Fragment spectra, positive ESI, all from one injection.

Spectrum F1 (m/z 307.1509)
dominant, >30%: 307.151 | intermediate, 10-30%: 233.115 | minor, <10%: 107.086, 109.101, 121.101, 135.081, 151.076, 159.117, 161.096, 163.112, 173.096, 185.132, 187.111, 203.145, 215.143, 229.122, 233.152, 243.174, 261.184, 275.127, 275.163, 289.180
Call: Small ions: 163.112 C11H15O+, 135.081 C9H11O+, 121.101 C9H13+, 109.101 C8H13+, 107.086 C8H11+. Formula: undetermined. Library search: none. Eluted at 8.8 min.

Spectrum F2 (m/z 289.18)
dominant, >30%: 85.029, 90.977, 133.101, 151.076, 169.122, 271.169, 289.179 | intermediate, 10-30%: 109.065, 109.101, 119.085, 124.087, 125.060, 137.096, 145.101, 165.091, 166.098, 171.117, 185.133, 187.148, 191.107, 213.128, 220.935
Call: Small ions: 171.117 C13H15+, 169.122 C10H17O2+, 165.091 C10H13O2+, 145.101 C11H13+, 137.096 C9H13O+, 133.101 C10H13+, 125.060 C7H9O2+, 124.087 C6H10N3+, 119.085 C9H11+, 109.101 C8H13+, 109.065 C7H9O+, 85.029 C4H5O2+. Formula: undetermined. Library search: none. Eluted at 8.8 min.

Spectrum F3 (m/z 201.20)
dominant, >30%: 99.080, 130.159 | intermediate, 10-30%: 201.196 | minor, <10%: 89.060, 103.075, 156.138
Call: Formula: undetermined. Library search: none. Eluted at 8.9 min.

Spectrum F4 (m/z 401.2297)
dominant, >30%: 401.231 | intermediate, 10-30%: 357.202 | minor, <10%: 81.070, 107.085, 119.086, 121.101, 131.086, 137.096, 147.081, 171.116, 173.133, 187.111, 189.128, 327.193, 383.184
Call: Small ions: 173.133 C13H17+, 137.096 C9H13O+, 131.086 C10H11+, 121.101 C9H13+, 119.086 C9H11+, 107.085 C8H11+, 81.070 C6H9+. Formula: undetermined. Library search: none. Eluted at 8.9 min.

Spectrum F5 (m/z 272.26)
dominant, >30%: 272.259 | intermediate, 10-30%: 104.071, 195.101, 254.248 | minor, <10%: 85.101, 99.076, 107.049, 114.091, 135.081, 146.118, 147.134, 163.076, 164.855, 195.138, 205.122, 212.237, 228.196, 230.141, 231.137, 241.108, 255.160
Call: Small ions: 146.118 C7H16NO2+, 114.091 C6H12NO+, 104.071 C4H10NO2+, 85.101 C6H13+. Formula: undetermined. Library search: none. Eluted at 9.1 min.

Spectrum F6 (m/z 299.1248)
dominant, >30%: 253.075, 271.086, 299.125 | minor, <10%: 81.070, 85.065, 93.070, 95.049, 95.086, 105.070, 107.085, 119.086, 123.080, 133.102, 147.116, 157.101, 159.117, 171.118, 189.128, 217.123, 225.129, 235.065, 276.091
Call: Small ions: 159.117 C12H15+, 157.101 C12H13+, 133.102 C10H13+, 105.070 C8H9+, 93.070 C7H9+, 81.070 C6H9+. Formula: undetermined. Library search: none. Eluted at 9.1 min.

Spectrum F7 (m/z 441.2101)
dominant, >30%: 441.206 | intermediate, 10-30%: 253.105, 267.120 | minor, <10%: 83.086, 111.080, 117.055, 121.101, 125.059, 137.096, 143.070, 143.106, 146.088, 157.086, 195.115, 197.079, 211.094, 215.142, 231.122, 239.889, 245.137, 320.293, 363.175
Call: Small ions: 157.086 C8H13O3+, 143.070 C7H11O3+, 121.101 C9H13+, 117.055 C5H9O3+, 111.080 C7H11O+, 83.086 C6H11+. Formula: undetermined. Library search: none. Eluted at 9.1 min.

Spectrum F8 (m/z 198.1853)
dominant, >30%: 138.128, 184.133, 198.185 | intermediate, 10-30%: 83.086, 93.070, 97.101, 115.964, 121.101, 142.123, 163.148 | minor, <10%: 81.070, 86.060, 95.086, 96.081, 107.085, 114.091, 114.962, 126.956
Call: Small ions: 142.123 C8H16NO+, 138.128 C9H16N+, 114.091 C6H12NO+, 97.101 C7H13+, 96.081 C6H10N+, 95.086 C7H11+, 86.060 C4H8NO+, 83.086 C6H11+, 81.070 C6H9+. Formula: undetermined. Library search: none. Eluted at 9.2 min.

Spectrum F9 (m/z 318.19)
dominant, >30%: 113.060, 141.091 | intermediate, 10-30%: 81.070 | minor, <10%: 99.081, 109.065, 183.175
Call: Small ions: 141.091 C8H13O2+, 113.060 C6H9O2+, 109.065 C7H9O+, 99.081 C6H11O+, 81.070 C6H9+. Formula: undetermined. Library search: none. Eluted at 9.2 min.

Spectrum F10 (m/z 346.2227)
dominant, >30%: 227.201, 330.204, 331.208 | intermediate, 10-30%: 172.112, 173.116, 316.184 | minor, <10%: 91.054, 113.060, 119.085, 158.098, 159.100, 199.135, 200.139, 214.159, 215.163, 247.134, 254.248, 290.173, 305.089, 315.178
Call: Small ions: 91.054 C7H7+. Formula: undetermined. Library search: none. Eluted at 9.3 min.

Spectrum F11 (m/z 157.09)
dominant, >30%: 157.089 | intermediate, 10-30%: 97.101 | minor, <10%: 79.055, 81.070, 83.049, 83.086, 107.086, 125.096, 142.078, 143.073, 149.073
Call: Formula: undetermined. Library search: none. Eluted at 9.3 min.

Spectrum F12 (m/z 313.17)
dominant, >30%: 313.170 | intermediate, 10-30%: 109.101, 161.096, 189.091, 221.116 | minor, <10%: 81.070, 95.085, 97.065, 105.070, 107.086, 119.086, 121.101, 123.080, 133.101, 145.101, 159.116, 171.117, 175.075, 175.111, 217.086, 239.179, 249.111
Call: Small ions: 171.117 C13H15+, 145.101 C11H13+, 133.101 C10H13+, 121.101 C9H13+, 119.086 C9H11+, 109.101 C8H13+, 107.086 C8H11+, 105.070 C8H9+, 97.065 C6H9O+, 95.085 C7H11+, 81.070 C6H9+. Formula: undetermined. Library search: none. Eluted at 9.3 min.

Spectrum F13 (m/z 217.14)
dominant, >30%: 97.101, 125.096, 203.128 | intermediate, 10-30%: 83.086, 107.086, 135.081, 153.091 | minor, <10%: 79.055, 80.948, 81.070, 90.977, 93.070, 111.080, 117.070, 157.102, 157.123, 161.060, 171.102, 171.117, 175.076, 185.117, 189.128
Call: Formula: undetermined. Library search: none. Eluted at 9.4 min.

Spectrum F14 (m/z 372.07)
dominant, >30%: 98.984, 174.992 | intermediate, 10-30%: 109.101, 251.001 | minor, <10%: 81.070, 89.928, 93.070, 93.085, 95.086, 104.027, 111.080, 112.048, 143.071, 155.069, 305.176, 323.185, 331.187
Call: Small ions: 143.071 C7H11O3+, 111.080 C7H11O+, 109.101 C8H13+, 95.086 C7H11+, 93.070 C7H9+, 81.070 C6H9+. Formula: undetermined. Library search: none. Eluted at 9.4 min.

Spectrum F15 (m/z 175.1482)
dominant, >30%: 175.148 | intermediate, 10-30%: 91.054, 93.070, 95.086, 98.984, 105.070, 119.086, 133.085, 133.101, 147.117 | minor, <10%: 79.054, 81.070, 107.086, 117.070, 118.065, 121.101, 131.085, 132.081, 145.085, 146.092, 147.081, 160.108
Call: Small ions: 147.117 C11H15+, 133.101 C10H13+, 131.085 C10H11+, 119.086 C9H11+, 117.070 C9H9+, 107.086 C8H11+, 105.070 C8H9+, 95.086 C7H11+, 93.070 C7H9+, 91.054 C7H7+, 81.070 C6H9+, 79.054 C6H7+. Often a marker: 91.054 (benzyl or tropylium); isomers are possible. Formula: undetermined. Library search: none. Eluted at 9.4 min.

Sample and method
Source given for the study: environmental samples
Acquired on: Q Exactive
Study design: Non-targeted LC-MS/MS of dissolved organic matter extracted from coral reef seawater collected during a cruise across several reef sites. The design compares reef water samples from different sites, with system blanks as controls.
Extract: PPL solid phase extraction
Setting: coral reef
Material: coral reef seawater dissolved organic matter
Dataset: Coral Reef DOM - HRAMP
